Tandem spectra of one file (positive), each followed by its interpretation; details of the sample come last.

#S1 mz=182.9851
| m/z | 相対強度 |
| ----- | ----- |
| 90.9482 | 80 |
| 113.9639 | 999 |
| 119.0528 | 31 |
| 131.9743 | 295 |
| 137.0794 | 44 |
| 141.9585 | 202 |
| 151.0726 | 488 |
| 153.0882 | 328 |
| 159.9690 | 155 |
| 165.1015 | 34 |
Probably not a sample metabolite as such: iron adduct ion, FeC5H7N2O2+. A better scan would help confirm this. Confidence 0.84. It comes off at 0.9 min.

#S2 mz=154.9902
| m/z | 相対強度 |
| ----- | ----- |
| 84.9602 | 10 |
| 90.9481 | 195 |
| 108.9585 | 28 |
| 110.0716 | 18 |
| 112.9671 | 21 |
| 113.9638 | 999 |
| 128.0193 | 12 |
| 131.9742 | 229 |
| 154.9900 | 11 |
Likely inorganic or metal-containing ion. Confidence 0.80. It comes off at 0.5 min.

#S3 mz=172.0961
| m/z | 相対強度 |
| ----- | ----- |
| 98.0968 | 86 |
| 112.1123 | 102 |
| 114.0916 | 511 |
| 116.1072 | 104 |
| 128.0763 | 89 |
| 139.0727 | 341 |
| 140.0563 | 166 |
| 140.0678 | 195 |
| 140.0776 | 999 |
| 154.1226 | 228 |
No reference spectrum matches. No confident formula. Fragments with one fitting formula: 116.1072 C6H14NO+, 114.0916 C6H12NO+, 112.1123 C7H14N+, 98.0968 C6H12N+. It comes off at 0.8 min.

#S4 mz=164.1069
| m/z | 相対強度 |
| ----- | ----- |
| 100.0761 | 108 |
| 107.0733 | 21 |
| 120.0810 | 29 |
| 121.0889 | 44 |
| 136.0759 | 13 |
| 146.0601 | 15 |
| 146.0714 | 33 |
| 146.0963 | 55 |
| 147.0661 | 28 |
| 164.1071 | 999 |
Likely formula C10H13NO ([M+H]+, ion C10H14NO+). Confidence 0.83. It comes off at 0.9 min.
Annotated peaks: m/z 100.0761 C5H10NO+; m/z 107.0733 C7H9N+•; m/z 120.0810 C8H10N+; m/z 121.0889 C8H11N+•; m/z 136.0759 C8H10NO+; m/z 146.0963 C10H12N+; m/z 164.1071 precursor

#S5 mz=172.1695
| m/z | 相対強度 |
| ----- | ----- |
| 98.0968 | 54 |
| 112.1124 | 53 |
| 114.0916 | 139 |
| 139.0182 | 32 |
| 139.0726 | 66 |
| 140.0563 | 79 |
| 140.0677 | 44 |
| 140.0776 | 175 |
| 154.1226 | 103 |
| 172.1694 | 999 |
Likely formula C10H21NO ([M+H]+, ion C10H22NO+). It comes off at 0.9 min.

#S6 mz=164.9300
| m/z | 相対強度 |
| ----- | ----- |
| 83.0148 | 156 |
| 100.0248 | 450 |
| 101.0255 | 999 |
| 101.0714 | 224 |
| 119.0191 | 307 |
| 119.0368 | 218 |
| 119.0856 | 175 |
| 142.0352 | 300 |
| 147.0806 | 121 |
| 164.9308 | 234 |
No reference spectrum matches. No confident formula. It comes off at 0.6 min.

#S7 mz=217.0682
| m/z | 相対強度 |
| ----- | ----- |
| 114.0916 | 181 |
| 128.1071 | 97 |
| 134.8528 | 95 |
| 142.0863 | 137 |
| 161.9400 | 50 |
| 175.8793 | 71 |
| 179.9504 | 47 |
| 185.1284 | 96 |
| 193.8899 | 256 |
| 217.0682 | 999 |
Likely inorganic or metal-containing ion. A better scan would help confirm this. Confidence 0.78. It comes off at 0.7 min.

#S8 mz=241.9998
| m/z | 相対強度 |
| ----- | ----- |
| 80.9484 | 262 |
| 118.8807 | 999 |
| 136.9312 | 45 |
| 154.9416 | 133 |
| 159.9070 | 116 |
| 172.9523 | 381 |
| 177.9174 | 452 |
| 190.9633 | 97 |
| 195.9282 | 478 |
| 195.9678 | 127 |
Likely inorganic or metal-containing ion. Confidence 0.65. It comes off at 0.6 min.

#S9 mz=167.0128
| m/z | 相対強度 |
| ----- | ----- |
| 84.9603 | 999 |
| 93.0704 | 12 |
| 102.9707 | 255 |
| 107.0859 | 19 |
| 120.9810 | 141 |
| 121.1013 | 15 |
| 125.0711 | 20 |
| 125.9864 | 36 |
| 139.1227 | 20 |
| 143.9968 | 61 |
Likely inorganic or metal-containing ion. Confidence 0.80. It comes off at 0.5 min.

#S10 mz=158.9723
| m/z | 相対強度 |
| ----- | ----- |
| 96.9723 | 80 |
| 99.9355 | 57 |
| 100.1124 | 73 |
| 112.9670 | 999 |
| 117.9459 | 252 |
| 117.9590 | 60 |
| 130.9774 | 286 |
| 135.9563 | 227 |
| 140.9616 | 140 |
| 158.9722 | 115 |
Likely inorganic or metal-containing ion. Confidence 0.80. It comes off at 0.6 min.

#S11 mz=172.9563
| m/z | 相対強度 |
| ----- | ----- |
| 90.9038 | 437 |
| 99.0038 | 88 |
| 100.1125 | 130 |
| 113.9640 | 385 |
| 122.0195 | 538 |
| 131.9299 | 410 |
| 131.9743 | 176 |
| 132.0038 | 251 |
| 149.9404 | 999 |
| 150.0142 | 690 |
Probably not a sample metabolite as such: iron adduct ion, FeC4H6N2Cl+. Confidence 0.97. It comes off at 0.5 min.

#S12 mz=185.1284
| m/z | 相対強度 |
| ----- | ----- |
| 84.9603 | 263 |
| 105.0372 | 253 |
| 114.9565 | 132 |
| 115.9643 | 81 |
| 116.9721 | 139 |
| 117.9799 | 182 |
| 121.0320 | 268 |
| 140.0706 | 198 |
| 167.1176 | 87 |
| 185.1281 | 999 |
Best ion formula, uncertain: C9H17N2O2+. It comes off at 0.9 min.

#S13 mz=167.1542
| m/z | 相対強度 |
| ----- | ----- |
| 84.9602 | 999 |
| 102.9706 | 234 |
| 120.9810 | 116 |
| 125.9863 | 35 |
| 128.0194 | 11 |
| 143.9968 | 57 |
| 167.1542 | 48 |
Likely inorganic or metal-containing ion. A better scan would help confirm this. Confidence 0.78. It comes off at 0.5 min.

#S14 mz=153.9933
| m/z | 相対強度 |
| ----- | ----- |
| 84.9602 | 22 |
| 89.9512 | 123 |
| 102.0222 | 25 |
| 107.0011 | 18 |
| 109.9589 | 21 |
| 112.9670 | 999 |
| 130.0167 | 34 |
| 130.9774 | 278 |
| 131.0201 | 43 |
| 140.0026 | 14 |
Likely inorganic or metal-containing ion. Confidence 0.80. It comes off at 0.5 min.

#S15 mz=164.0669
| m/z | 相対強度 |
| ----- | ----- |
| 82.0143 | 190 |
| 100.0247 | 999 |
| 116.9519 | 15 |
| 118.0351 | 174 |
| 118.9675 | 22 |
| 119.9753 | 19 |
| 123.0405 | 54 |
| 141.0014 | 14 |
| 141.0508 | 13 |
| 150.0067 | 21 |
Probably not a sample metabolite as such: magnesium adduct ion, MgC6H10N3O+. Confidence 0.56. It comes off at 0.5 min.

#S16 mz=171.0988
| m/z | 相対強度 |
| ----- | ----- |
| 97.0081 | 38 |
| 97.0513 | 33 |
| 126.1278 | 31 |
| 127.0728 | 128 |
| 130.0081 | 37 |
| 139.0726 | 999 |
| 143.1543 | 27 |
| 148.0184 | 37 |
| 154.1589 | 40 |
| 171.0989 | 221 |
[M+H]+ of C5H10N6O; best candidate, uncertain: 2-N-(methoxymethyl)-1,3,5-triazine-2,4,6-triamine, COCNc1nc(N)nc(N)n1. Class: Triazines. A better scan would help confirm this. Confidence 0.68. It comes off at 1.0 min.
Chance of each structure for C5H10N6O [M+H]+: 2-N-(methoxymethyl)-1,3,5-triazine-2,4,6-triamine, COCNc1nc(N)nc(N)n1, p=68%; something else, p=32%

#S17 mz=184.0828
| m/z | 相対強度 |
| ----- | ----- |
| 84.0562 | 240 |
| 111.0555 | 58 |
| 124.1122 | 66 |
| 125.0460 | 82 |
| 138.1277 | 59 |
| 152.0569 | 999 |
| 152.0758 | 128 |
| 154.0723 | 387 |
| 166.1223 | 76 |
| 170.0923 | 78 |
Best ion formula, uncertain: C6H10N5O2+. May be an in-source fragment. Confidence 0.79. It comes off at 1.0 min.
Annotated peaks: m/z 84.0562 C3H6N3+; m/z 111.0555 C5H7N2O+; m/z 125.0460 C4H5N4O+; m/z 152.0569 C5H6N5O+; m/z 154.0723 C5H8N5O+

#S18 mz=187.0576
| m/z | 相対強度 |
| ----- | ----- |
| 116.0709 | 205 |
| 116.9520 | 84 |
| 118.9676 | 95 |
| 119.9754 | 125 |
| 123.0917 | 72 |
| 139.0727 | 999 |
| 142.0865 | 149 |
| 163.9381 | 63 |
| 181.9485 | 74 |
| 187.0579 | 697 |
Best ion formula, uncertain: C6H12NaO5+. The call may need more than this one scan. It comes off at 0.7 min.

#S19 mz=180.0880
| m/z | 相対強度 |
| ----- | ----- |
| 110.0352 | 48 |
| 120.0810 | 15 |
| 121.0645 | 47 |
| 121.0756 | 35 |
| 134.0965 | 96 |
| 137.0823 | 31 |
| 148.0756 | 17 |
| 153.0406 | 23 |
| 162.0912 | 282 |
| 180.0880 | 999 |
Best ion formula, uncertain: C7H10N5O+. A better scan would help confirm this. It comes off at 1.0 min.

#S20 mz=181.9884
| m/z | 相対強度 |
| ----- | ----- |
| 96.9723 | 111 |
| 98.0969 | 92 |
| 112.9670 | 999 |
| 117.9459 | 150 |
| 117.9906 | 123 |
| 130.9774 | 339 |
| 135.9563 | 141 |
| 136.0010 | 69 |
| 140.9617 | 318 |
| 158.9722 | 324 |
Likely inorganic or metal-containing ion. Confidence 0.80. It comes off at 0.6 min.

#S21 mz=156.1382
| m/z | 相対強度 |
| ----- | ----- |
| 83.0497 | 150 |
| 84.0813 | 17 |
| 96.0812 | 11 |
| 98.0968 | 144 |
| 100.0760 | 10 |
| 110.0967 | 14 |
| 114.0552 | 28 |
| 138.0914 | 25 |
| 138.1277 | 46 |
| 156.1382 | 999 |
Likely formula C9H17NO ([M+H]+, ion C9H18NO+). Confidence 0.82. It comes off at 0.9 min.
Annotated peaks: m/z 83.0497 C5H7O+; m/z 84.0813 C5H10N+; m/z 96.0812 C6H10N+; m/z 98.0968 C6H12N+; m/z 100.0760 C5H10NO+; m/z 110.0967 C7H12N+; m/z 138.1277 C9H16N+; m/z 156.1382 precursor

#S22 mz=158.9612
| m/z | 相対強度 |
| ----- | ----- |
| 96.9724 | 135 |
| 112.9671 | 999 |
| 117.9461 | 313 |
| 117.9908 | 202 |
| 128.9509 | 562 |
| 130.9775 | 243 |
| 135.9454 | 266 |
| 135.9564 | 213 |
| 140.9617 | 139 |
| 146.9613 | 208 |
Likely inorganic or metal-containing ion. Confidence 0.80. It comes off at 0.5 min.

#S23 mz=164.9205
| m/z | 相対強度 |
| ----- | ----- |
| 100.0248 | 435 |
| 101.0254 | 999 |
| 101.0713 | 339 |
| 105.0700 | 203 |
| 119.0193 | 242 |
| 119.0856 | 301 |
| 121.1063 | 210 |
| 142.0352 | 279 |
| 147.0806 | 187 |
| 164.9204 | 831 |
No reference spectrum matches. No confident formula. It comes off at 0.6 min.

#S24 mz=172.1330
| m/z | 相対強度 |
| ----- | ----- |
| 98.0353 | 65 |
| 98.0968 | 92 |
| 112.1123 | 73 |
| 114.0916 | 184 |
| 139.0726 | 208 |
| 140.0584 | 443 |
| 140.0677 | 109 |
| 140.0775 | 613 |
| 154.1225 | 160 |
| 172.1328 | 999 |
Likely formula C9H17NO2 ([M+H]+, ion C9H18NO2+). It comes off at 0.9 min.

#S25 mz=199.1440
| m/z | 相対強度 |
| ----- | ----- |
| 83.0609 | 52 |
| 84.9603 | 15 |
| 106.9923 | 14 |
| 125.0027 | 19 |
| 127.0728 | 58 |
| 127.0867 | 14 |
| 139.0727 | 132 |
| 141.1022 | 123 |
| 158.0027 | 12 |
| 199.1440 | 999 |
Best ion formula, uncertain: C10H19N2O2+. Another ion of the same compound would help confirm this. It comes off at 0.8 min.

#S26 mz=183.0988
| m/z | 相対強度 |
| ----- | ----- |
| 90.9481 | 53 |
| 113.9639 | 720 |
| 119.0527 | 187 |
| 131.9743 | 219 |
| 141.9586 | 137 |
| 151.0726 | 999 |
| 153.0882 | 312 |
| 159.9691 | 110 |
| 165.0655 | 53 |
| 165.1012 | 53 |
Best ion formula, uncertain: C6H11N6O+. Another ion of the same compound would help confirm this. It comes off at 0.9 min.

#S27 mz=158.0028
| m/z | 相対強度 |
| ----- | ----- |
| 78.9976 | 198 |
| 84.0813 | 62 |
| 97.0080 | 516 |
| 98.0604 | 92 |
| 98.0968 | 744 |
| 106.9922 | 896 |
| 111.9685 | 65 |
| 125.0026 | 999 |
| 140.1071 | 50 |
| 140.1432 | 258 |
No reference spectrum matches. No confident formula. It comes off at 0.9 min.

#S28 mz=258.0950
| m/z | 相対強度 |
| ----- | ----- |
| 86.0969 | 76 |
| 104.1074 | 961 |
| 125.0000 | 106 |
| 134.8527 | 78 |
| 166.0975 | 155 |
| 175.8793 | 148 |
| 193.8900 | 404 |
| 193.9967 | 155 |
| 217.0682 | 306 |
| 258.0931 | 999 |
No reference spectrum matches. No confident formula. Fragments with one fitting formula: 166.0975 C8H12N3O+, 104.1074 C5H14NO+, 86.0969 C5H12N+. Often a marker: 104.1074 (choline); isomers are possible. It comes off at 0.7 min.

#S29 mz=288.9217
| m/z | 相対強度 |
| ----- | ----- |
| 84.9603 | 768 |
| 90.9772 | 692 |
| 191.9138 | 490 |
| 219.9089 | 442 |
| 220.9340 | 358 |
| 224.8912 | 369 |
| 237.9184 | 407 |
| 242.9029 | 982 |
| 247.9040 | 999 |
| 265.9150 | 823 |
Likely inorganic or metal-containing ion. Confidence 0.65. It comes off at 0.5 min.

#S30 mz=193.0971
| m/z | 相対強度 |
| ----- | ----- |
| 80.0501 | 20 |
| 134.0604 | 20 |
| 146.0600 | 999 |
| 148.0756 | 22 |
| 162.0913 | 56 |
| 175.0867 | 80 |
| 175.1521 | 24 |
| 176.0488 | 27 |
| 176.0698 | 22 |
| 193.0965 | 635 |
[M+H]+ of C10H12N2O2; best candidate, uncertain: 3-[2-(hydroxyamino)ethyl]-1H-indol-5-ol, ONCCc1c[nH]c2ccc(O)cc12. Confidence 0.61. It comes off at 0.9 min.
Chance of each structure for C10H12N2O2 [M+H]+: 3-[2-(hydroxyamino)ethyl]-1H-indol-5-ol, ONCCc1c[nH]c2ccc(O)cc12, p=61%; O=c1cccc2n1CC1CC2CNO1 (in silico), p=3%; something else, p=36%
Annotated peaks: m/z 146.0600 C9H8NO+; m/z 175.0867 C10H11N2O+; m/z 193.0965 precursor

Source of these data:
Source given for the study: environmental samples
Mass spectrometer: Q Exactive
Preparation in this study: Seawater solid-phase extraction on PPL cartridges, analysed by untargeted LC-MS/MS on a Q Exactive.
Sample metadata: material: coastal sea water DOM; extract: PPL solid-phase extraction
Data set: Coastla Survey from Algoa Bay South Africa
